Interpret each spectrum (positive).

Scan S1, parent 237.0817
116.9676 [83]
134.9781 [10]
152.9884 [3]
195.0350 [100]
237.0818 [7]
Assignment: Probably not a sample metabolite as such: calcium adduct ion, CaC8H21O3S+. (p = 0.93). tR 56.7 min.

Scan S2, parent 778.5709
294.3345 [2]
364.3199 [2]
387.3544 [40]
389.3628 [7] (C23H49O4+)
390.3264 [18]
391.7131 [3]
392.3397 [100]
393.3046 [6]
394.3719 [2]
418.3452 [5] (C30H44N+)
637.6573 [13]
734.6094 [3]
760.6755 [19]
Assignment: Tentative composition C45H81NO7P+. Likely class: Glycerophospholipids. A better scan would help confirm this. (p = 0.80). tR 57.3 min.

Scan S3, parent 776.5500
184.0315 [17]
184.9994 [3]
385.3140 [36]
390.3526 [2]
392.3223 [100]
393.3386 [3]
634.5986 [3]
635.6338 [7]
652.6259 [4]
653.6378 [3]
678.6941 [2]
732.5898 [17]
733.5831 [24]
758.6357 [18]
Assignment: Tentative composition C45H79NO7P+. A better scan would help confirm this. tR 57.0 min.

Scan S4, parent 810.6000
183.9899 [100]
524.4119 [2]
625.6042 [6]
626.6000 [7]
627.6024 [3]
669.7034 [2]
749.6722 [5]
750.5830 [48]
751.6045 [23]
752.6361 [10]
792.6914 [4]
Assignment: Tentative composition C46H85NO8P+. Some main peaks are unassigned, so the spectrum may be mixed. tR 56.8 min.

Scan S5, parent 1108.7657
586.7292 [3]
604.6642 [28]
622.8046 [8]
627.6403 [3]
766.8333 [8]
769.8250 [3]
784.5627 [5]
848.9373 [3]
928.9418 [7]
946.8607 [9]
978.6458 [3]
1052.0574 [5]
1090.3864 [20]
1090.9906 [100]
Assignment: Tentative composition C58H110NO18+. A better scan would help confirm this. Some main peaks are unassigned, so the spectrum may be mixed. tR 57.0 min.

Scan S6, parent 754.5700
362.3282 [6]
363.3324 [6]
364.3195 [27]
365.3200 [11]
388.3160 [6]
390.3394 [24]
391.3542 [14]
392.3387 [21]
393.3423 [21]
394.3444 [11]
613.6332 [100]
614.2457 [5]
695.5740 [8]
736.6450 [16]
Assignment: Tentative composition C43H81NO7P+. tR 57.2 min.

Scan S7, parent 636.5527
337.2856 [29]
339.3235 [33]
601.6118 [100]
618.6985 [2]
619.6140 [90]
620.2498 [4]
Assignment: Ion formula C39H74NO5+; adduct and structure open. A better scan would help confirm this. Some main peaks are unassigned, so the spectrum may be mixed. tR 56.9 min.

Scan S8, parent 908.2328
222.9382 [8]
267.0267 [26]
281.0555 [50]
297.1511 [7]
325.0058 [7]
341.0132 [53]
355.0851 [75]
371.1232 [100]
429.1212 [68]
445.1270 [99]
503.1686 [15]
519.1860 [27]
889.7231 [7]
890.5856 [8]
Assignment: Reads as siloxane background ion. A better scan would help confirm this. (p = 0.93). tR 57.1 min.

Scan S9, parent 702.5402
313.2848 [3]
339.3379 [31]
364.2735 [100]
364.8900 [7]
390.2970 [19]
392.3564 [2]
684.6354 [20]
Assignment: Tentative composition C39H77NO7P+. Likely class: Glycerophospholipids. A better scan would help confirm this. (p = 0.82). tR 56.6 min.

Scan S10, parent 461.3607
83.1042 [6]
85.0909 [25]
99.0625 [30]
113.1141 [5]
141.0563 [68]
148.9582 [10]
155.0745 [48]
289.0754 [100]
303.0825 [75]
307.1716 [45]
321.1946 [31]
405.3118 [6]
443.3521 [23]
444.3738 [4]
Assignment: Tentative composition C29H49O4+. A better scan would help confirm this. Some main peaks are unassigned, so the spectrum may be mixed. tR 57.2 min.

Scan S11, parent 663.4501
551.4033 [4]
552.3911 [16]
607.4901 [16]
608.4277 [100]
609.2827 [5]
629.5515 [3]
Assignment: Ion formula C42H64O4P+; adduct and structure open. A better scan would help confirm this. tR 56.9 min.

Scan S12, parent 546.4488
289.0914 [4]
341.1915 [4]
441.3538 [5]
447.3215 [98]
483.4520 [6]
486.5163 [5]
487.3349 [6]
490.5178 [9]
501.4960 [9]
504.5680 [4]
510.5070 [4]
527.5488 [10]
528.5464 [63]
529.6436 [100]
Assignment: Ion formula C34H60NO4+; adduct and structure open. A better scan would help confirm this. Some main peaks are unassigned, so the spectrum may be mixed. tR 57.3 min.

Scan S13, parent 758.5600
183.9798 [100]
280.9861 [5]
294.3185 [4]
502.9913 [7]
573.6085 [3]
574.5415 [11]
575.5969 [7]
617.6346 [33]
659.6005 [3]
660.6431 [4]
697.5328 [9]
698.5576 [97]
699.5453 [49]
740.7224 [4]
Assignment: Tentative composition C40H82NNaO8P+. This ion alone may not settle the call. tR 56.8 min.

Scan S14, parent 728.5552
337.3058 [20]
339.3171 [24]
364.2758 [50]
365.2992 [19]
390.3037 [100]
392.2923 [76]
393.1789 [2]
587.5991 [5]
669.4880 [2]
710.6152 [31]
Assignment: Tentative composition C41H79NO7P+. (p = 0.79). tR 57.0 min.

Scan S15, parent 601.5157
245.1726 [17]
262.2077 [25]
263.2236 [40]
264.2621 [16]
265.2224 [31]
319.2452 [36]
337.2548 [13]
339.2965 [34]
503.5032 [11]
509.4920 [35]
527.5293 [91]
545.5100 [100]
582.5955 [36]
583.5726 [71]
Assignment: Tentative composition C39H69O4+. A better scan would help confirm this. Some main peaks are unassigned, so the spectrum may be mixed. tR 57.0 min.

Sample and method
Source: Mus musculus
Mass spectrometer: LTQ Orbitrap Velos
Time: 1 days
Material: lung
Method: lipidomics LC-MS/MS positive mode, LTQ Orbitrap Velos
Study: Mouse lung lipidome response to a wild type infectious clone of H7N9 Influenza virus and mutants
